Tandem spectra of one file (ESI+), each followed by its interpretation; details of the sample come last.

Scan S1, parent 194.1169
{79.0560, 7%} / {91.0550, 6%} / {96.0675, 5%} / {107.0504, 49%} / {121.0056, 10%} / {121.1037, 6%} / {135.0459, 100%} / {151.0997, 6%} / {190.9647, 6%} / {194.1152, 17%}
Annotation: Ion formula C11H16NO2+; adduct and structure open. A better scan would help confirm this. Much of the strong signal is not assigned to this ion. Retention time: 298 s.

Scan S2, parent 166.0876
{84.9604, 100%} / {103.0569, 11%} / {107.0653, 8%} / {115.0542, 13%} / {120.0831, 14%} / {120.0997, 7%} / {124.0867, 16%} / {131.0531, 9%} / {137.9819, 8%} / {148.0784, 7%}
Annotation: Neutral losses: CH2O2 to 120.0831. Formula: undetermined. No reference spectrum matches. Retention time: 316 s.

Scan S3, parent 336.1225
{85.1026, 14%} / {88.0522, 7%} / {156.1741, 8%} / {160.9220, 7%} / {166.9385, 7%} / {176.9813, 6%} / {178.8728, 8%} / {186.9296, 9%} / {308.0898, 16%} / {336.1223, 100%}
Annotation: Ion formula probably C18H19NNaO4+. A better scan would help confirm this. Retention time: 317 s.

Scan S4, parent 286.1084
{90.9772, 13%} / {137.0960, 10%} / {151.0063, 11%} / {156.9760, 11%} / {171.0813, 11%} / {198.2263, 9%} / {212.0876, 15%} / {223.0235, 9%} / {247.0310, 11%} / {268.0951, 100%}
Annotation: Ion formula probably C16H16NO4+. A better scan would help confirm this. Retention time: 324 s.

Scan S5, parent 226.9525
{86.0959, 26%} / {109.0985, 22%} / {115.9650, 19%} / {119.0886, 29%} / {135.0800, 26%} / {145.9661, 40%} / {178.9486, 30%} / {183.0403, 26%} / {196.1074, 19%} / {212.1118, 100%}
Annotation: Neutral losses: CH4S to 178.9486. Formula: undetermined. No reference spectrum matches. Retention time: 329 s.

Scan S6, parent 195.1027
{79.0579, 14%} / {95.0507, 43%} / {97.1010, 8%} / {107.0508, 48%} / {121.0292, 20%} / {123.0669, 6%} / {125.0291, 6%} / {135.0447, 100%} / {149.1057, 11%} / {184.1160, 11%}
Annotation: Ion formula probably C11H15O3+. A better scan would help confirm this. Much of the strong signal is not assigned to this ion. Retention time: 329 s.

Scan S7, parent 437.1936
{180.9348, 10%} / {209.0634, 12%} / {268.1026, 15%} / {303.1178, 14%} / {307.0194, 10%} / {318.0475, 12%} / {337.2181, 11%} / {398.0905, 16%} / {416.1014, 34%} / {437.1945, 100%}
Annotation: Ion formula probably C24H30NaO6+. A better scan would help confirm this. Retention time: 331 s.

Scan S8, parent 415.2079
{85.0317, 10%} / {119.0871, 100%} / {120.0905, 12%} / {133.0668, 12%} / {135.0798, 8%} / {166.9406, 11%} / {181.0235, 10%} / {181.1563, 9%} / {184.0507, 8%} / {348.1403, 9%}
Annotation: Ion formula C22H32NaO6+; adduct and structure open. A better scan would help confirm this. Much of the strong signal is not assigned to this ion. Retention time: 333 s.

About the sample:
Mass spectrometer: maXis
Run type: pooled QC
Method: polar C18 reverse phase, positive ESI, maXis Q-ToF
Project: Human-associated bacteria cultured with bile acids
